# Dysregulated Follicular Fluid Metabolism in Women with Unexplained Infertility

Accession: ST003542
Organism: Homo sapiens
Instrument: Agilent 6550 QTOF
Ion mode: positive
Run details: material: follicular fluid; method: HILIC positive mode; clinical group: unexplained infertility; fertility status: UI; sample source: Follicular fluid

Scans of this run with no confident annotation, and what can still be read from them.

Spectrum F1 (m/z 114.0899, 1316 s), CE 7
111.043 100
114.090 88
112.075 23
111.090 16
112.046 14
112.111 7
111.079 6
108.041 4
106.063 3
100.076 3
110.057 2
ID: The ion is C6H12NO+. May be an in-source fragment.

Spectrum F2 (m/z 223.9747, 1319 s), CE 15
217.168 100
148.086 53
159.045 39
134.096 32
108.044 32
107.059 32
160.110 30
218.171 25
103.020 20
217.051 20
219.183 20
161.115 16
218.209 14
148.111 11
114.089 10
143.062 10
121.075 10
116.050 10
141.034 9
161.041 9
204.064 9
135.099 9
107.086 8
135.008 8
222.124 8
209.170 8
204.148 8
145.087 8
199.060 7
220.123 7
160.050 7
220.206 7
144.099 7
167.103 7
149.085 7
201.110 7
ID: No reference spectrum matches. Formula: undetermined.

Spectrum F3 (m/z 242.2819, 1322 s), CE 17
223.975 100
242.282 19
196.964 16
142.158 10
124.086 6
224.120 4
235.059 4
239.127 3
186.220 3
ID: The ion is C16H36N+. This scan alone may not settle the call. Much of the strong signal is not assigned to this ion.

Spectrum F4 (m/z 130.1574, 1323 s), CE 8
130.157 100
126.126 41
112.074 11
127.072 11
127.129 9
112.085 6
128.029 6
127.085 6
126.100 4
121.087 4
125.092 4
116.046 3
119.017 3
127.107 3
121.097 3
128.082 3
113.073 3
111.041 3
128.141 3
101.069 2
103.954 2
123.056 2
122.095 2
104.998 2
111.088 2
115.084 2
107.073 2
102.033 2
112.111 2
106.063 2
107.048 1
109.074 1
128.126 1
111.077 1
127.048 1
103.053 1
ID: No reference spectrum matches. Formula: undetermined. Low-mass fragments fit 128.141 C8H18N+.

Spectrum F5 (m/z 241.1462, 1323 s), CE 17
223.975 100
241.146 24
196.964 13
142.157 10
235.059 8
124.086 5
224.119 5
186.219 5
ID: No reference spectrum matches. Formula: undetermined. Low-mass fragments fit 124.086 C6H10N3+.

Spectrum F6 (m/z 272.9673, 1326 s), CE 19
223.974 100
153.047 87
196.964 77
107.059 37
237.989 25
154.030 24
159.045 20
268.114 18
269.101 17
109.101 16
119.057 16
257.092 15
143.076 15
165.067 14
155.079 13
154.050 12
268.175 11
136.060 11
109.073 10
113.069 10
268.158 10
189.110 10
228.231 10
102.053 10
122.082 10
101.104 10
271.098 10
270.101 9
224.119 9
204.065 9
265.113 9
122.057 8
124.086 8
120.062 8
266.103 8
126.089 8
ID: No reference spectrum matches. Formula: undetermined.

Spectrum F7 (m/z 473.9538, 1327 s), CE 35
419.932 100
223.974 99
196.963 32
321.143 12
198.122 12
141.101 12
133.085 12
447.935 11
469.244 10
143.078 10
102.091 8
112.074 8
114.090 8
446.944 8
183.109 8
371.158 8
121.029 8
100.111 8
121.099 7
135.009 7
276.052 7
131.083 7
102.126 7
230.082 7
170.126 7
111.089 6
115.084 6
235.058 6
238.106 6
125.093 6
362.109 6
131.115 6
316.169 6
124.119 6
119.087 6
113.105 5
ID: Reads as inorganic or metal-containing ion. This scan alone may not settle the call.

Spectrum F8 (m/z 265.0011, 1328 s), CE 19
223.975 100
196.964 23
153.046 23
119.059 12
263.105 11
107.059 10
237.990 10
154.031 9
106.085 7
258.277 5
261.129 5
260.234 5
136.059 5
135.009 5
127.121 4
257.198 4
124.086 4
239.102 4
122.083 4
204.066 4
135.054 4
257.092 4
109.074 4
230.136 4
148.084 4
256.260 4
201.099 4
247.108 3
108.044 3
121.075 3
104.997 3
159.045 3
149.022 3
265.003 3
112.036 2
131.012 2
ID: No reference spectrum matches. Formula: undetermined.

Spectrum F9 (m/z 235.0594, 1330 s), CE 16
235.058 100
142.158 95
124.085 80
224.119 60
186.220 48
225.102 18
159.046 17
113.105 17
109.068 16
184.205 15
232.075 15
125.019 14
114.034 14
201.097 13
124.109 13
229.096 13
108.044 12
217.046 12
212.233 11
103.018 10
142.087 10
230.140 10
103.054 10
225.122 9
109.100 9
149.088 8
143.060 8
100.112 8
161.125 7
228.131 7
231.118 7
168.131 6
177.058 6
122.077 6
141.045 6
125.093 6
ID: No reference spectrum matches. Formula: undetermined. Precursor loses C5H8O4 to 103.018. Low-mass fragments fit 103.054 C8H7+.

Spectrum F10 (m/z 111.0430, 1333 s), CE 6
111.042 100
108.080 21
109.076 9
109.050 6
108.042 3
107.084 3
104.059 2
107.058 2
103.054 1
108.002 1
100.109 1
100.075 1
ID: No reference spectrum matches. Formula: undetermined.

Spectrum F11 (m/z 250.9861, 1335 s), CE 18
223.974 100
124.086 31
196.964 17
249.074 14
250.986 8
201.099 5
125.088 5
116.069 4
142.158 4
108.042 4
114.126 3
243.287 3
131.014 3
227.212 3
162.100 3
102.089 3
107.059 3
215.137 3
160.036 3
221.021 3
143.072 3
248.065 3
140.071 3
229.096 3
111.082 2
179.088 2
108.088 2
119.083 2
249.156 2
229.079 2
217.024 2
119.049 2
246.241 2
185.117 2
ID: Reads as inorganic or metal-containing ion.

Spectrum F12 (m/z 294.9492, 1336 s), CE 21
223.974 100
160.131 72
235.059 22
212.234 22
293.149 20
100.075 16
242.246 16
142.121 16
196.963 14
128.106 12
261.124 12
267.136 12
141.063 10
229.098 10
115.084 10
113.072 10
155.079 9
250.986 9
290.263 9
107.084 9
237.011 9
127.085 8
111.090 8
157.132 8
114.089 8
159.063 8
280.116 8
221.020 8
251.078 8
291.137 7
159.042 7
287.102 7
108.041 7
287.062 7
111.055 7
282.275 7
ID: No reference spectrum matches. Formula: undetermined.

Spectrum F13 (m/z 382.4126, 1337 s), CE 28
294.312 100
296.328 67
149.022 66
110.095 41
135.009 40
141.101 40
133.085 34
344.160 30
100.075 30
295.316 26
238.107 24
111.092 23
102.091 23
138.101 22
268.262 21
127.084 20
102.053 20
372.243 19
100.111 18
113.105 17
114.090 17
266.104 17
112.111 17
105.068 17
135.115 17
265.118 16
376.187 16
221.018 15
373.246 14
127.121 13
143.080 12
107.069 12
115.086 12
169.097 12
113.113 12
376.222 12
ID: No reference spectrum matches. Formula: undetermined. Low-mass fragments fit 143.080 C6H11N2O2+, 138.101 C7H12N3+, 135.115 C10H15+, 133.085 C6H13O3+, 127.121 C7H15N2+, 115.086 C5H11N2O+, 112.111 C7H14N+, 110.095 C7H12N+, 107.069 C4H11O3+, 105.068 C8H9+, 100.111 C6H14N+, 100.075 C5H10NO+.

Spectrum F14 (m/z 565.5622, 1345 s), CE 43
310.308 100 C20H40NO+
282.276 88 C18H36NO+
283.280 24
311.311 22
235.059 19
281.291 16 C18H37N2+
112.895 15
309.323 15 C20H41N2+
357.143 11
266.104 10
559.510 9
561.388 6
121.101 6
133.085 5
236.060 5
109.100 5 C8H13+
221.018 5
106.947 5
169.095 4
429.320 4
267.110 4
143.078 4
113.105 4
284.286 4
281.150 4
299.302 4
343.131 4
111.041 3
159.045 3
125.104 3
153.026 3
107.083 3
296.291 3
560.513 3
131.085 3
114.893 3
ID: Tentatively N-[2-(hexadecanoylamino)ethyl]octadecanamide, CCCCCCCCCCCCCCCCCC(=O)NCCNC(=O)CCCCCCCCCCCCCCC or a related isomer (C36H72N2O2, [M+H]+). Likely class: Fatty Acyls.
Ranked candidates for C36H72N2O2 [M+H]+: N-[2-(hexadecanoylamino)ethyl]octadecanamide, CCCCCCCCCCCCCCCCCC(=O)NCCNC(=O)CCCCCCCCCCCCCCC 0.64 | none of these 0.36

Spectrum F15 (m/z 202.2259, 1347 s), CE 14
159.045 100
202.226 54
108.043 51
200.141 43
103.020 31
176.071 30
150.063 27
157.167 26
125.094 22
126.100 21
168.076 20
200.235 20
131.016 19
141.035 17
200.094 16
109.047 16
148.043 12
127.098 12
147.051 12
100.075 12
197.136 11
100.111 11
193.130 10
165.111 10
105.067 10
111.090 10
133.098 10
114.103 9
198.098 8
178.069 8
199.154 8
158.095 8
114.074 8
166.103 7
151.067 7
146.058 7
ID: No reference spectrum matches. Formula: undetermined. Low-mass fragments fit 100.111 C6H14N+.

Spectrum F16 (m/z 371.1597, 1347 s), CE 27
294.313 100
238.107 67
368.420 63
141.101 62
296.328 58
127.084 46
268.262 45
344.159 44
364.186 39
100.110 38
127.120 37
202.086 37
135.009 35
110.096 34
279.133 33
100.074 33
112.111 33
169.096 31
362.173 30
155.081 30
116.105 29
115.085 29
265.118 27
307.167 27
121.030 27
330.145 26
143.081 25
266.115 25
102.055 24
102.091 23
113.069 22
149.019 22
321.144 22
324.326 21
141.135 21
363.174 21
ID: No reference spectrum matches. Formula: undetermined. Low-mass fragments fit 115.085 C5H11N2O+, 112.111 C7H14N+, 110.096 C7H12N+, 102.091 C5H12NO+, 102.055 C4H8NO2+.
